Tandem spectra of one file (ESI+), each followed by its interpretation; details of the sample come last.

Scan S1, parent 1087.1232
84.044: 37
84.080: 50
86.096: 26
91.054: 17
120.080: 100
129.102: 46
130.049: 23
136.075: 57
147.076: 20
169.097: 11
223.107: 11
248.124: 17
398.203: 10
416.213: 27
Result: No annotation. The spectrum may be mixed. It comes off at 493 s. Collision energy 35.

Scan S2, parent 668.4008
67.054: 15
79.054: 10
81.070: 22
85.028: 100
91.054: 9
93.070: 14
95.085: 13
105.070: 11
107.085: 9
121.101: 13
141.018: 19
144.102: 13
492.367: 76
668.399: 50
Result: Neutral losses: C6H8O6 to 492.367. Formula candidates: C35H58NO11+, score 0.84. Assuming C35H58NO11+: assigned ions: 492.367 C29H50NO5+, 141.018 C6H5O4+, 121.101 C9H13+, 107.085 C8H11+, 105.070 C8H9+, 95.085 C7H11+, 93.070 C7H9+, 91.054 C7H7+, 85.028 C4H5O2+, 81.070 C6H9+, 79.054 C6H7+, 67.054 C5H7+. It comes off at 495 s. Collision energy 35.

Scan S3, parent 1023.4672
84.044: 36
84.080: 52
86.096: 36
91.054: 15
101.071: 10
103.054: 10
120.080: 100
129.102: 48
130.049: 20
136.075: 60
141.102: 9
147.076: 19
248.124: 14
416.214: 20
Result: Unknown. It comes off at 497 s. Collision energy 35.

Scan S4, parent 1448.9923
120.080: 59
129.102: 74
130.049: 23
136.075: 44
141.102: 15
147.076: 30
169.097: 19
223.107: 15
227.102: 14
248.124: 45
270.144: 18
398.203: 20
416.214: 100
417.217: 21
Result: Not annotated. The spectrum may be mixed. It comes off at 498 s. Collision energy 35.

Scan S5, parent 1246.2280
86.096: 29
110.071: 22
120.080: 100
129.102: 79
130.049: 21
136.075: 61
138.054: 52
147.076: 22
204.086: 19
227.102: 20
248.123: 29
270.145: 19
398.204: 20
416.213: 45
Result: Unassigned. It comes off at 505 s. Collision energy 35.

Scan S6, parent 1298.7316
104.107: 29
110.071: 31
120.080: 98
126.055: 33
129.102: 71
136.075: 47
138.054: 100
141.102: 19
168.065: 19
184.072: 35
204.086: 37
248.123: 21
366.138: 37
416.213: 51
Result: Unassigned. It comes off at 508 s. Collision energy 35.

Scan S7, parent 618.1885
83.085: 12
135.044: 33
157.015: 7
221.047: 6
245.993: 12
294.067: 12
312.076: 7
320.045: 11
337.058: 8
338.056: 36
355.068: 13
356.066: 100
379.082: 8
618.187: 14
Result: Unassigned. It comes off at 518 s. Collision energy 35.

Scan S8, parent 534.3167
86.096: 15 (C5H12N+)
104.107: 100 (C5H14NO+)
146.981: 19 (C2H5NaO4P+)
351.250: 8 (C19H36NaO4+)
475.242: 16 (C21H41NaO8P+ (loss of C3H9N))
534.315: 11 (precursor)
Result: Tentatively the lipid LPC 16:0;O (C24H50NO8P, [M+Na]+). Confidence 0.96. It comes off at 519 s. Collision energy 35.

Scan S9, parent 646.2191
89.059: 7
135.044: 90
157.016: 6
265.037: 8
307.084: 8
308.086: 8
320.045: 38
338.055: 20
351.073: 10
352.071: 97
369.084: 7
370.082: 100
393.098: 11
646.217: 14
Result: Formula candidates: C32H37N3NaO8S+, score 0.16. It comes off at 562 s. Collision energy 35.

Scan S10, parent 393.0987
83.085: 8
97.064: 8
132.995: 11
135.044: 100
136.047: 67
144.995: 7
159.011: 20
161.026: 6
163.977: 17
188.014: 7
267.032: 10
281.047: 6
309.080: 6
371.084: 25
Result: Unknown. It comes off at 562 s. Collision energy 35.

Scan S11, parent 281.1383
55.054: 100 (C4H7+)
57.070: 9 (C4H9+)
59.049: 6 (C3H7O+)
69.070: 6 (C5H9+)
81.070: 8 (C6H9+)
83.085: 80 (C6H11+)
93.070: 6 (C7H9+)
95.085: 7 (C7H11+)
107.085: 9 (C8H11+)
109.101: 7 (C8H13+)
119.085: 8 (C9H11+)
123.080: 12 (C8H11O+)
129.091: 16 (C7H13O2+)
135.044: 25 (C8H7O2+)
Result: [M+H]+ of C15H20O5; a weak lead is 3-(4-carboxy-4-methylpentoxy)-4-methylbenzoic acid, Cc1ccc(C(=O)O)cc1OCCCC(C)(C)C(=O)O or something close to it. Confidence 0.51. It comes off at 563 s. Collision energy 35.
Candidates for C15H20O5 [M+H]+, with the chance of each: 3-(4-carboxy-4-methylpentoxy)-4-methylbenzoic acid, Cc1ccc(C(=O)O)cc1OCCCC(C)(C)C(=O)O: 0.38; other: 0.62

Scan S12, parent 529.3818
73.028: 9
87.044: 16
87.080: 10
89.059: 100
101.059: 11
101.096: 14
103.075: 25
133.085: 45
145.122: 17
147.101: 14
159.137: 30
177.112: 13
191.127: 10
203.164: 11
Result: Unknown. The spectrum may be mixed. It comes off at 575 s. Collision energy 35.

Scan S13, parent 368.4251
55.054: 2 (C4H7+)
57.070: 10 (C4H9+)
58.065: 3 (C3H8N+)
60.081: 39 (C3H10N+)
71.085: 4 (C5H11+)
85.101: 3 (C6H13+)
86.096: 2 (C5H12N+)
97.065: 2
104.107: 7
107.085: 2
109.101: 2
123.080: 2
184.073: 2
368.424: 100 (precursor)
Result: [M]+ of C25H54N; probably docosyl(trimethyl)azanium, CCCCCCCCCCCCCCCCCCCCCC[N+](C)(C)C or a near isomer. Class: Organonitrogen compounds. Confidence 0.72. It comes off at 608 s. Collision energy 35.
Candidates for C25H54N [M]+, with the chance of each: docosyl(trimethyl)azanium, CCCCCCCCCCCCCCCCCCCCCC[N+](C)(C)C: 0.72; other: 0.28

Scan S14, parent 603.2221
69.070: 5 (C5H9+)
95.085: 7 (C7H11+)
97.065: 4 (C6H9O+)
109.101: 5 (C8H13+)
123.080: 7 (C8H11O+)
291.110: 100 (C16H16N2NaO2+)
309.120: 19 (C16H18N2NaO3+)
317.090: 12 (C17H14N2NaO3+)
332.136: 9 (C18H19N3NaO2+)
335.100: 19
Result: Tentative composition C33H32N4NaO6+. This ion alone may not settle the call. Confidence 0.73. It comes off at 697 s. Collision energy 35.

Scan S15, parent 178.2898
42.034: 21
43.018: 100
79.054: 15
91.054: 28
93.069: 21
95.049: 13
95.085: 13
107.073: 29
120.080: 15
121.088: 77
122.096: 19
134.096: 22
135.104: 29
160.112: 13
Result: Not annotated. The spectrum may be mixed. It comes off at 709 s. Collision energy 35.

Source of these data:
Species: Homo sapiens
Acquired on: Thermo Orbitrap Fusion Lumos Tribrid
Study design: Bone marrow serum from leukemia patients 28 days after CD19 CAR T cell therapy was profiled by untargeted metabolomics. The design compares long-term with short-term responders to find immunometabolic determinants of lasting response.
Sample: material: bone marrow serum; method: reversed-phase positive; time: day 28 after CAR T infusion; clinical group: leukemia, long-term responder to CD19 CAR T therapy; treatment: CD19 CAR T cell therapy
Title: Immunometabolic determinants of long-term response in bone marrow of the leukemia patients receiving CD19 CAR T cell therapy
